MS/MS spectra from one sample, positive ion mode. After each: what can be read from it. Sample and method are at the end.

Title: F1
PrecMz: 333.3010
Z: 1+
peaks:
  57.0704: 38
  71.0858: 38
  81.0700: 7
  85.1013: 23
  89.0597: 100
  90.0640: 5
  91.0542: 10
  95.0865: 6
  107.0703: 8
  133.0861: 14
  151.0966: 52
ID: [M+H]+ of C19H40O4; a weak lead is 2-[2-(2-tridecoxyethoxy)ethoxy]ethanol, CCCCCCCCCCCCCOCCOCCOCCO or something close to it. Class: Organooxygen compounds. Estimated probability 0.63. tR 5.6 min.
Fragment ions: 57.0704 C4H9+; 71.0858 C5H11+; 81.0700 C6H9+; 85.1013 C6H13+; 91.0542 C7H7+; 95.0865 C7H11+; 107.0703 C4H11O3+; 151.0966 C6H15O4+
Chance of each structure for C19H40O4 [M+H]+: 2-[2-(2-tridecoxyethoxy)ethoxy]ethanol, CCCCCCCCCCCCCOCCOCCOCCO, p=63%; 2-[2-[2-(11-methyldodecoxy)ethoxy]ethoxy]ethanol, CC(C)CCCCCCCCCCOCCOCCOCCO, p=4%; something else, p=33%

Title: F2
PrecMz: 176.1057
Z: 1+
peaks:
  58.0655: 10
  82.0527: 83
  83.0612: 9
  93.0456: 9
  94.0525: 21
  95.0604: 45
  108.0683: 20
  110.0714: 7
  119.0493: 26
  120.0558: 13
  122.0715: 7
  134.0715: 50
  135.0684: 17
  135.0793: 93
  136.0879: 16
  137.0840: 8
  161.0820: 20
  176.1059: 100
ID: Tentative composition C11H14NO+. The call may need more than this one scan. tR 5.6 min.

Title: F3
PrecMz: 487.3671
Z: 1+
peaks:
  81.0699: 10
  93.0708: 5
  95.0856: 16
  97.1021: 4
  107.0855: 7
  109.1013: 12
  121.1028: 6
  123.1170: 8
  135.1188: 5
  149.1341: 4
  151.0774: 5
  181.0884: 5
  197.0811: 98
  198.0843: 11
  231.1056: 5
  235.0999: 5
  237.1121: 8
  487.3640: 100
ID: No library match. No confident formula. Small ions: 123.1170 C9H15+, 109.1013 C8H13+, 107.0855 C8H11+, 95.0856 C7H11+, 93.0708 C7H9+, 81.0699 C6H9+. tR 5.6 min.

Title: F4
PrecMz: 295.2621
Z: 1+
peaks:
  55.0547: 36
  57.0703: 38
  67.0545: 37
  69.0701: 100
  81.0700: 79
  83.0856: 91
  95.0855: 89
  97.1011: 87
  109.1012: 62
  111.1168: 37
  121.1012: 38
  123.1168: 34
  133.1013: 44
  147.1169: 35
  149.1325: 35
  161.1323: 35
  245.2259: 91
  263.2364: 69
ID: Tentatively the lipid FA 18:1;O methyl ester (C19H36O3, [M+H-H2O]+). Estimated probability 0.66. tR 5.6 min.
Fragment ions: 55.0547 C4H7+; 57.0703 C4H9+; 67.0545 C5H7+; 69.0701 C5H9+; 81.0700 C6H9+; 83.0856 C6H11+; 95.0855 C7H11+; 97.1011 C7H13+; 109.1012 C8H13+; 111.1168 C8H15+; 121.1012 C9H13+; 123.1168 C9H15+; 133.1013 C10H13+; 147.1169 C11H15+; 149.1325 C11H17+; 161.1323 C12H17+; 245.2259 C18H29+ (loss of CH6O2); 263.2364 C18H31O+ (loss of CH4O)

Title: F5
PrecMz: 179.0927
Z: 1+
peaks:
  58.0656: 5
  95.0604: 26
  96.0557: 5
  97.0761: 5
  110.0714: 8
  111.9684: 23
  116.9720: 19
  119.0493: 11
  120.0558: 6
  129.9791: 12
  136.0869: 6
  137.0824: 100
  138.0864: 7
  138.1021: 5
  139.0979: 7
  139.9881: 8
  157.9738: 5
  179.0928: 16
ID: Ion C8H11N4O+, likely [M+H]+ of C8H10N4O; structure open. Estimated probability 0.82. tR 5.7 min.
Fragment ions: 58.0656 C3H8N+; 95.0604 C5H7N2+ (loss of C3H4N2O); 96.0557 C4H6N3+ (loss of C4H5NO); 97.0761 C5H9N2+ (loss of C3H2N2O); 110.0714 C5H8N3+ (loss of C3H3NO); 120.0558 C6H6N3+ (loss of C2H5NO); 136.0869 C7H10N3+ (loss of HNCO); 137.0824 C6H9N4+ (loss of C2H2O); 179.0928 precursor

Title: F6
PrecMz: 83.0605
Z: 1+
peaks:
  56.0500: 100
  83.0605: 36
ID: Tentatively Fomepizole, Cc1cn[nH]c1 (C4H6N2, [M+H]+). Estimated probability 0.66. tR 5.7 min.
Fragment ions: 56.0500 C3H6N+ (loss of HCN); 83.0605 precursor
Chance of each structure for C4H6N2 [M+H]+: Fomepizole, Cc1cn[nH]c1, p=66%; 4-methylimidazole, Cc1cnc[nH]1, p=9%; something else, p=25%

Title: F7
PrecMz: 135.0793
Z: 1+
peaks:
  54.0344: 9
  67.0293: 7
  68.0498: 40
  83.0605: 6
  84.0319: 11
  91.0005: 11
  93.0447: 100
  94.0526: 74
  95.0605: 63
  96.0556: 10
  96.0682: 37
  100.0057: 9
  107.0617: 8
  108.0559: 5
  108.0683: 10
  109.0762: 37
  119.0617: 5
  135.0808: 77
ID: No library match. No confident formula. Small ions: 95.0605 C5H7N2+, 93.0447 C5H5N2+, 68.0498 C4H6N+, 67.0293 C3H3N2+. tR 5.7 min.

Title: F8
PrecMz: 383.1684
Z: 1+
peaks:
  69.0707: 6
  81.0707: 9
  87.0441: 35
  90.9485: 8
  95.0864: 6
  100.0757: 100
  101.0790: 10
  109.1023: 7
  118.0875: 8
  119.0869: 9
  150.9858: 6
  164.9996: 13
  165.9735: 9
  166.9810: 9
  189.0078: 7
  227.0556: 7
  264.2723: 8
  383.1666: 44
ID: Likely iron adduct ion: FeC14H35N2O4S+. This scan alone may not settle the call. Estimated probability 0.68. tR 5.7 min.

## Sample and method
Species: Mus musculus
Mass spectrometer: Q-Exactive
Preparation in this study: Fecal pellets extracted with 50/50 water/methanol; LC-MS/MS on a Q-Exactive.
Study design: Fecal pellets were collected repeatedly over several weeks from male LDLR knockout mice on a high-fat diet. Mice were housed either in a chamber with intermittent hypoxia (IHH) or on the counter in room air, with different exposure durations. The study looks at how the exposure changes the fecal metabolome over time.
Sample metadata: extract: 50/50 water/methanol; dose: 6 weeks; medium: high-fat diet; genotype: LDLR knockout; setting: On counter; treatment: room air control; material: feces; cage: 7; time: collection 3; latitude and longitude as deposited: 32.84 N, 117.26 W
Study: Mouse Fecal Metabolites
